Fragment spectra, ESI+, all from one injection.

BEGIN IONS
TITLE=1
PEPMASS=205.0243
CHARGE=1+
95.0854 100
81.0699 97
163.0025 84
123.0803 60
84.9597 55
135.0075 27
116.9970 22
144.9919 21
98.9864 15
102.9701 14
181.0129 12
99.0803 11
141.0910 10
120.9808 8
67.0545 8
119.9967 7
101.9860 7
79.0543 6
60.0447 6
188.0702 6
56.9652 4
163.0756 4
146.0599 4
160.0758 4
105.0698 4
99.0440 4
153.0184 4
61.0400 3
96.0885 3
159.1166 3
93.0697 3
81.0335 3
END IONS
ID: Likely calcium adduct ion: CaC3H9N4O4+. A better scan would help confirm this. Estimated probability 0.80. Observed at 2.8 min.

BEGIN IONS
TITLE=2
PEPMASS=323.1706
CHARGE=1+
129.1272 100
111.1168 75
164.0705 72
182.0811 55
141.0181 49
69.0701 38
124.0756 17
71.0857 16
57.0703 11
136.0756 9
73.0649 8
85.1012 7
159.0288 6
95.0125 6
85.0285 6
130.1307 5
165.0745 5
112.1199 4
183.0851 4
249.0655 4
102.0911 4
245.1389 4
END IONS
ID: C14H27O8+; most likely C14H26O8 as [M+H]+. No structure assigned. Estimated probability 0.90. Observed at 2.8 min.
Fragment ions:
159.0288 C6H7O5+
141.0181 C6H5O4+
129.1272 C8H17O+
111.1168 C8H15+
95.0125 C5H3O2+
85.1012 C6H13+
85.0285 C4H5O2+
73.0649 C4H9O+
71.0857 C5H11+
69.0701 C5H9+
57.0703 C4H9+

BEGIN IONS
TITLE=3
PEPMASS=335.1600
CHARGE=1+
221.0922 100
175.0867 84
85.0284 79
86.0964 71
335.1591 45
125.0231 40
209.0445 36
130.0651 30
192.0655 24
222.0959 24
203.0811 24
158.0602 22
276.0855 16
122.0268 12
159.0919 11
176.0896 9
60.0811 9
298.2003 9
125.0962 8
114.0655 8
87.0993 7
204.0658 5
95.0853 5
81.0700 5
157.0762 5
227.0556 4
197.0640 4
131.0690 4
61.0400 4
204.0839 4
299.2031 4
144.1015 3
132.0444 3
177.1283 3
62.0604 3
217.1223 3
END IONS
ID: Likely calcium adduct ion: CaC11H27N4O5+. Estimated probability 0.51. Observed at 2.8 min.

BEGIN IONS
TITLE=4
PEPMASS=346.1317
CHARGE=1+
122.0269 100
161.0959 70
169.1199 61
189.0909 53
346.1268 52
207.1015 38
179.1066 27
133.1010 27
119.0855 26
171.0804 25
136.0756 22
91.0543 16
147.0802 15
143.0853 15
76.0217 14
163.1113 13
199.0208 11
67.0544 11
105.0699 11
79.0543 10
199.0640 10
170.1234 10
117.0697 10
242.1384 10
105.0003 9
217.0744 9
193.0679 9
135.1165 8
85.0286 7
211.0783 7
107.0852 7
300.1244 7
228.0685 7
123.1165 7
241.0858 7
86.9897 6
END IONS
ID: By mass alone: 143.0853 C11H11+, 136.0756 C8H10NO+, 135.1165 C10H15+, 133.1010 C10H13+, 123.1165 C9H15+, 119.0855 C9H11+, 117.0697 C9H9+, 107.0852 C8H11+, 105.0699 C8H9+, 91.0543 C7H7+, 85.0286 C4H5O2+, 79.0543 C6H7+, 67.0544 C5H7+. Possible markers: 136.0756 (tyrosine immonium), 91.0543 (benzyl or tropylium). Observed at 2.8 min.

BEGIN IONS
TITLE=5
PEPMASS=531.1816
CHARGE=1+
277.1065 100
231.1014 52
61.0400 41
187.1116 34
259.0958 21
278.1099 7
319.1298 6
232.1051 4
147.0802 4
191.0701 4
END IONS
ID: Tentative formulas, best first: C22H31N2O13+, score 0.50. Observed at 2.8 min.

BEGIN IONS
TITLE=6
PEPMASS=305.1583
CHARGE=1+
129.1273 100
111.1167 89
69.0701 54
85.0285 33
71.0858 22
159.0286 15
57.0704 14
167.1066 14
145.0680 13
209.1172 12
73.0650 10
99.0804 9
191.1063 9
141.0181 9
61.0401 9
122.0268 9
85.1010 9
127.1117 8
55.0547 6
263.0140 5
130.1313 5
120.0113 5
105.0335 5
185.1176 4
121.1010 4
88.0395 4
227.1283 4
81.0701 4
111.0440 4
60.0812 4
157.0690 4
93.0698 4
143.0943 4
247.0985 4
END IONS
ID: Tentative formulas, best first: C14H25O7+, score 0.60. If right, neutral C14H24O7, [M+H]+. If C14H25O7+: assigned ions: 227.1283 C12H19O4+, 209.1172 C12H17O3+, 191.1063 C12H15O2+, 185.1176 C10H17O3+, 167.1066 C10H15O2+, 159.0286 C6H7O5+, 141.0181 C6H5O4+, 129.1273 C8H17O+, 127.1117 C8H15O+, 121.1010 C9H13+, 111.1167 C8H15+, 111.0440 C6H7O2+, 105.0335 C7H5O+, 99.0804 C6H11O+, 85.1010 C6H13+, 85.0285 C4H5O2+, 81.0701 C6H9+, 73.0650 C4H9O+, 71.0858 C5H11+, 69.0701 C5H9+, 57.0704 C4H9+, 55.0547 C4H7+. Precursor loses C6H8O6 to 129.1273. Observed at 2.8 min.

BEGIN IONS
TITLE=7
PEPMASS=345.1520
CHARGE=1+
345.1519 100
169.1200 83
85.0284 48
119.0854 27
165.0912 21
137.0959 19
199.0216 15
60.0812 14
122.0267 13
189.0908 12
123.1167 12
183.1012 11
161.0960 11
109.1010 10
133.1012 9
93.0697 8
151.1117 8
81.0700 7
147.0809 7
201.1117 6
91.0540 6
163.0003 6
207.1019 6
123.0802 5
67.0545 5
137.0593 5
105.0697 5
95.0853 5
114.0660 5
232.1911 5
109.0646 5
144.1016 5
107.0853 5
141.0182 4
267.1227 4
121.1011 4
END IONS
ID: Best ion formula, uncertain: C14H26NaO8+. Estimated probability 0.77. Observed at 2.8 min.
Fragment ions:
345.1519 C14H26NaO8+ precursor
267.1227 C14H19O5+ loss of H7NaO3
207.1019 C12H15O3+
201.1117 C10H17O4+
199.0216 C6H8NaO6+
189.0908 C12H13O2+
183.1012 C10H15O3+
169.1200 C8H18NaO2+
165.0912 C10H13O2+
161.0960 C11H13O+
151.1117 C10H15O+
147.0809 C10H11O+
141.0182 C6H5O4+
137.0959 C9H13O+
137.0593 C8H9O2+
133.1012 C10H13+
123.1167 C9H15+
123.0802 C8H11O+
121.1011 C9H13+
119.0854 C9H11+
109.1010 C8H13+
109.0646 C7H9O+
107.0853 C8H11+
105.0697 C8H9+
95.0853 C7H11+
93.0697 C7H9+
91.0540 C7H7+
85.0284 C4H5O2+
81.0700 C6H9+
67.0545 C5H7+

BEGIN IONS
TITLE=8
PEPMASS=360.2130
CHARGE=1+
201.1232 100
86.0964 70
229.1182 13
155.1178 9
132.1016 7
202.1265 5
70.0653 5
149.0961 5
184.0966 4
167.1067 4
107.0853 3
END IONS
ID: Tentatively Asp-Ile-Ile, CCC(C)C(NC(=O)C(NC(=O)C(N)CC(=O)O)C(C)CC)C(=O)O or a related isomer (C16H29N3O6, [M+H]+). Estimated probability 0.51. Observed at 2.8 min.
Fragment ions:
229.1182 C10H17N2O4+
201.1232 C9H17N2O3+
184.0966 C9H14NO3+
167.1067 C10H15O2+
155.1178 C8H15N2O+
149.0961 C10H13O+
132.1016 C6H14NO2+
86.0964 C5H12N+
70.0653 C4H8N+

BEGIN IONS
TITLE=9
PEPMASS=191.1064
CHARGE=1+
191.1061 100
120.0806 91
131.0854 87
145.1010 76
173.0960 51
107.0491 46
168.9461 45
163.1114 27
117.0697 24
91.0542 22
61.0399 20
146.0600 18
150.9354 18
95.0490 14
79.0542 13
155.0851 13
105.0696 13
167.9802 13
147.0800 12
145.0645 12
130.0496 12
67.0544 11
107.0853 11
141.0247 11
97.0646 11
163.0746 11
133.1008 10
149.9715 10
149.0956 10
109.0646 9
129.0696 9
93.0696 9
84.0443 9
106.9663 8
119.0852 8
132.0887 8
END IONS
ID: Precursor loses H2O to 173.0960, CO to 163.1114, CH2O2 to 145.1010, C2H4O2 to 131.0854. By mass alone: 145.1010 C11H13+, 133.1008 C10H13+, 131.0854 C10H11+, 129.0696 C10H9+, 120.0806 C8H10N+, 119.0852 C9H11+, 117.0697 C9H9+, 109.0646 C7H9O+, 107.0853 C8H11+, 107.0491 C7H7O+, 105.0696 C8H9+, 97.0646 C6H9O+, 95.0490 C6H7O+, 93.0696 C7H9+, 91.0542 C7H7+, 79.0542 C6H7+, 67.0544 C5H7+. Possible markers: 120.0806 (phenylalanine immonium), 91.0542 (benzyl or tropylium). Observed at 2.8 min.

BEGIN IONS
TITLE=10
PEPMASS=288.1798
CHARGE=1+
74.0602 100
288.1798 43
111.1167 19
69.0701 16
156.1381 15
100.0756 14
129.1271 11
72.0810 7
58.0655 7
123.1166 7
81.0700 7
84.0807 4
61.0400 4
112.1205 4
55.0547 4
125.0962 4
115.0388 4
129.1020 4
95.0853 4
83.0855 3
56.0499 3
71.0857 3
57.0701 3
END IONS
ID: Best ion formula, uncertain: C14H26NO5+. Estimated probability 0.78. Observed at 2.8 min.
Fragment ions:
288.1798 C14H26NO5+ precursor
156.1381 C9H18NO+
129.1271 C8H17O+
125.0962 C8H13O+
123.1166 C9H15+
115.0388 C5H7O3+
111.1167 C8H15+
100.0756 C5H10NO+
84.0807 C5H10N+
81.0700 C6H9+
74.0602 C3H8NO+
72.0810 C4H10N+
69.0701 C5H9+
58.0655 C3H8N+
55.0547 C4H7+

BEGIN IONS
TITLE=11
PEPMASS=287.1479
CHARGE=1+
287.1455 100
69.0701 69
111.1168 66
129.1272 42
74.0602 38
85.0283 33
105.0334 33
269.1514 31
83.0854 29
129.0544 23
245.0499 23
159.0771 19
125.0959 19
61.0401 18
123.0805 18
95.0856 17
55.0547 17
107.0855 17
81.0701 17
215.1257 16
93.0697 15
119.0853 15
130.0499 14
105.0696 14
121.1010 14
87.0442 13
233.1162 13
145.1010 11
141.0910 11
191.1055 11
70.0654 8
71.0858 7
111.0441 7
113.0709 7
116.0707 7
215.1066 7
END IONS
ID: Precursor loses 3 H2O to 233.1162, C6H10O5 to 125.0959, C6H8O6 to 111.1168, C6H12O6 to 107.0855. By mass alone: 145.1010 C11H13+, 141.0910 C8H13O2+, 129.1272 C8H17O+, 129.0544 C6H9O3+, 125.0959 C8H13O+, 123.0805 C8H11O+, 121.1010 C9H13+, 119.0853 C9H11+, 116.0707 C5H10NO2+, 113.0709 C5H9N2O+, 111.1168 C8H15+, 111.0441 C6H7O2+, 107.0855 C8H11+, 105.0696 C8H9+, 95.0856 C7H11+, 93.0697 C7H9+, 87.0442 C4H7O2+, 85.0283 C4H5O2+, 83.0854 C6H11+, 81.0701 C6H9+, 74.0602 C3H8NO+, 71.0858 C5H11+, 70.0654 C4H8N+, 69.0701 C5H9+, 55.0547 C4H7+. Observed at 2.8 min.

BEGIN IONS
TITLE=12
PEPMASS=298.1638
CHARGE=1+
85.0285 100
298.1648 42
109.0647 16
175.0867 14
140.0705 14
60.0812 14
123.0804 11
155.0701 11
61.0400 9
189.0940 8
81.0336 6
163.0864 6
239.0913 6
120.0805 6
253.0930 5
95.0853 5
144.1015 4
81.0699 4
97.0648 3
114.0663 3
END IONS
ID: Best ion formula, uncertain: C15H24NO5+. Another ion of the same compound would help confirm this. Estimated probability 0.87. Observed at 2.8 min.
Fragment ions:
298.1648 C15H24NO5+ precursor
239.0913 C12H15O5+ loss of C3H9N
155.0701 C8H11O3+
144.1015 C7H14NO2+
140.0705 C7H10NO2+
123.0804 C8H11O+
120.0805 C8H10N+
109.0647 C7H9O+
95.0853 C7H11+
85.0285 C4H5O2+
81.0699 C6H9+
81.0336 C5H5O+
60.0812 C3H10N+

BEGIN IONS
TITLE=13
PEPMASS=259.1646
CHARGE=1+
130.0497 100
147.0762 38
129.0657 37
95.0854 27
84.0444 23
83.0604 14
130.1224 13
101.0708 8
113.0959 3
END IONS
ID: Tentatively 4-methylhexanoylglutamine, CCC(C)CCC(=O)NC(CCC(N)=O)C(=O)O or a related isomer (C12H22N2O4, [M+H]+). Estimated probability 0.53. Observed at 2.9 min.
Fragment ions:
147.0762 C5H11N2O3+
130.1224 C7H16NO+
130.0497 C5H8NO3+
129.0657 C5H9N2O2+
101.0708 C4H9N2O+
95.0854 C7H11+
84.0444 C4H6NO+
83.0604 C4H7N2+
Ranked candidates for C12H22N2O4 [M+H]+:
Gln-C7:0, CCCCCCC(=O)NC(CCC(N)=O)C(=O)O (0.30)
4-methylhexanoylglutamine, CCC(C)CCC(=O)NC(CCC(N)=O)C(=O)O (0.14)
CC(C)CCCC(=O)NC(CCC(N)=O)C(=O)O (in silico) (0.04)
something else (0.52)

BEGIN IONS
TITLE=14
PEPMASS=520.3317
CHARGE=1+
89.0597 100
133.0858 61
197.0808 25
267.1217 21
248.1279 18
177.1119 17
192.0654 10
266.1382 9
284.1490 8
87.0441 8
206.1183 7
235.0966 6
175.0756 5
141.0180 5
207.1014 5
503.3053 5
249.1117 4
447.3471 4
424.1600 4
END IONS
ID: Tentatively undecaethylene glycol, OCCOCCOCCOCCOCCOCCOCCOCCOCCOCCOCCO (C22H46O12, [M+NH4]+). Estimated probability 0.60. Observed at 2.9 min.
Fragment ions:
503.3053 C22H47O12+ loss of NH3
284.1490 C14H22NO5+
267.1217 C14H19O5+
266.1382 C14H20NO4+
249.1117 C14H17O4+
248.1279 C14H18NO3+
235.0966 C13H15O4+
207.1014 C12H15O3+
206.1183 C12H16NO2+
197.0808 C10H13O4+
192.0654 C10H10NO3+
177.1119 C8H17O4+
175.0756 C11H11O2+
141.0180 C6H5O4+
133.0858 C6H13O3+
89.0597 C4H9O2+
87.0441 C4H7O2+
Ranked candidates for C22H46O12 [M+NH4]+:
undecaethylene glycol, OCCOCCOCCOCCOCCOCCOCCOCCOCCOCCOCCO (0.60)
something else (0.40)

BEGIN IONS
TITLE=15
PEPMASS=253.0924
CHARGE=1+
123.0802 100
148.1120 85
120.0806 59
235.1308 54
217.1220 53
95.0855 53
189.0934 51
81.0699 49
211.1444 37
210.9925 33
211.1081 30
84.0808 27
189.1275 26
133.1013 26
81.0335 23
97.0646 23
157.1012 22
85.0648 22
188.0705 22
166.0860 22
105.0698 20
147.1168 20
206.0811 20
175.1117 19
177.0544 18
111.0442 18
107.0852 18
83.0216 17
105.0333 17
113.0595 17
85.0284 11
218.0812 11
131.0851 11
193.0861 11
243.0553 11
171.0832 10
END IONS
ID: By mass alone: 131.0851 C10H11+, 113.0595 C6H9O2+, 85.0648 C5H9O+, 85.0284 C4H5O2+, 84.0808 C5H10N+. Possible markers: 84.0808 (lysine or pipecolate immonium). Observed at 2.8 min.

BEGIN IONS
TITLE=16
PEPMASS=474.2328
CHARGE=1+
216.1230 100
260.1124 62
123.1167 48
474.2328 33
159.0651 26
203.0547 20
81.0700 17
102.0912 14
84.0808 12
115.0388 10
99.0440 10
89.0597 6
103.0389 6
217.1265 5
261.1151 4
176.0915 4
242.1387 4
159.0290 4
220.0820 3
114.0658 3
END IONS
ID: Best ion formula, uncertain: C22H36NO10+. Estimated probability 0.70. Observed at 2.8 min.
Fragment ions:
474.2328 C22H36NO10+ precursor
260.1124 C11H18NO6+
242.1387 C12H20NO4+
216.1230 C10H18NO4+
203.0547 C8H11O6+
176.0915 C7H14NO4+
159.0651 C7H11O4+
123.1167 C9H15+
115.0388 C5H7O3+
103.0389 C4H7O3+
102.0912 C5H12NO+
99.0440 C5H7O2+
89.0597 C4H9O2+
84.0808 C5H10N+
81.0700 C6H9+

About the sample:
Organism: Homo sapiens
Instrument: Q Exactive
Preparation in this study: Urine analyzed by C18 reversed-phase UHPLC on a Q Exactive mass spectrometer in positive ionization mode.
Clinical group: healthy
Method: C18 RP-UHPLC positive mode, Q Exactive
Material: urine
Title: SEED Grants - - Urine
Keywords: GNPS, Urine, SEED Grants, Metabolomics
